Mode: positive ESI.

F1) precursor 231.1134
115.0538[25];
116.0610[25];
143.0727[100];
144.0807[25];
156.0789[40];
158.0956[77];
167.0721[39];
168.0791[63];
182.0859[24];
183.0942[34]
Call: Likely formula C13H14N2O2 ([M+H]+, ion C13H15N2O2+). Elutes at 3.0 min.

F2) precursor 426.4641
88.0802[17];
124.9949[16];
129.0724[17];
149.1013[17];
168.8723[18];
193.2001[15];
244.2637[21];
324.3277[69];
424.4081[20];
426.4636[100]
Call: No annotation. Elutes at 10.4 min.

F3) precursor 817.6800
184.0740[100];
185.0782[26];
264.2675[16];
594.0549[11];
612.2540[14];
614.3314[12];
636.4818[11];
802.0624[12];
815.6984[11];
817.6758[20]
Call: Probably PC O-38:2, C46H90NO7P, as [M+NH4]+. Elutes at 13.5 min.

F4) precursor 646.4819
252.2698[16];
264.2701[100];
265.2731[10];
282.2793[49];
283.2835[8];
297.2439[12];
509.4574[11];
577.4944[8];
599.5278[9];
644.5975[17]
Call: Ion formula probably C35H69NO7P+. Class: Glycerophospholipids. (p = 0.58). Elutes at 12.4 min.
Peaks: 252.2698 C17H34N+; 264.2701 C18H34N+; 282.2793 C18H36NO+; 297.2439 C18H33O3+; 509.4574 C32H61O4+

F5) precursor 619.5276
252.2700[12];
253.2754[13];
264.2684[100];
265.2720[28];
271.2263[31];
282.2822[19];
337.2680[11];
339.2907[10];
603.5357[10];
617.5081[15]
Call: Tentative formulas, best first: C34H71N2O7+, score 0.45. Elutes at 12.3 min.

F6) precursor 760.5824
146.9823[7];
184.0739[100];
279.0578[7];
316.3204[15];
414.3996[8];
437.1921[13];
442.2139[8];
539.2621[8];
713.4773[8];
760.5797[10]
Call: Probably PC 34:1, C42H82NO8P, as [M+H]+. (p = 0.75). Elutes at 6.5 min.
Peaks: 316.3204 C19H42NO2+; 760.5797 C42H83NO8P+ (precursor)

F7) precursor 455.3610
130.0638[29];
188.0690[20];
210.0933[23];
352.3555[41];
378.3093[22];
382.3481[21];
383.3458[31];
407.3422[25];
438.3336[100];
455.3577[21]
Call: Ion formula probably C29H47N2O2+. This scan alone may not settle the call. Elutes at 8.3 min.

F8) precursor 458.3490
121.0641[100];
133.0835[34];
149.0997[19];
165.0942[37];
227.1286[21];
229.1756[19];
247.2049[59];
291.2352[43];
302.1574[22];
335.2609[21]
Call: Ion formula probably C25H48NO6+. This scan alone may not settle the call. Much of the strong signal is not assigned to this ion. Elutes at 7.5 min.

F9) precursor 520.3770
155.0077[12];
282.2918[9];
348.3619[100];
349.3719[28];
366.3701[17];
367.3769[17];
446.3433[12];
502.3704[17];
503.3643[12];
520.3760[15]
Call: Tentative formulas, best first: C34H50NO3+, score 0.58. Assuming C34H50NO3+: main product ions: 502.3704 C34H48NO2+, 446.3433 C31H44NO+. Elutes at 8.5 min.

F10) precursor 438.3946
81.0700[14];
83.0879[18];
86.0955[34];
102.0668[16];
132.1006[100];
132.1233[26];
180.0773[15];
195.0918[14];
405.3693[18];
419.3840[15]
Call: Ion formula probably C27H52NO3+. Elutes at 10.2 min.

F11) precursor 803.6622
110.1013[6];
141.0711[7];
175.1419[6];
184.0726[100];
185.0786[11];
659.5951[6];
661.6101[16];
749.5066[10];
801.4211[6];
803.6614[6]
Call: A weak lead: SM 40:1;O3, C45H91N2O7P, [M+H]+. (p = 0.58). Elutes at 11.5 min.

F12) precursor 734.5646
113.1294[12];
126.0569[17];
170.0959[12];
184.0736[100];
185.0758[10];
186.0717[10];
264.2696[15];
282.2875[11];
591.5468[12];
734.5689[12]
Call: Fragments with one fitting formula: 170.0959 C12H12N+. Elutes at 13.3 min.

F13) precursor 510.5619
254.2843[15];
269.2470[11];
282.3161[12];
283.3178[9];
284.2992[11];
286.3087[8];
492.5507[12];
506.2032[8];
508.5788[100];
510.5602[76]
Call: Ion formula probably C34H72NO+. This scan alone may not settle the call. Elutes at 13.2 min.

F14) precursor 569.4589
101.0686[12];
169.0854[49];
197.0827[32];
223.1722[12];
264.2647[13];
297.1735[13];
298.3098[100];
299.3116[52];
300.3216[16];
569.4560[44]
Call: Unknown. Elutes at 9.0 min.

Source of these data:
Source: Homo sapiens sputum microbiota with fermented food microbes
MS platform: maXis
Treatment: co-culture with fermented food FF5
Material: cystic fibrosis sputum
Project: CF Sputum vs. Food
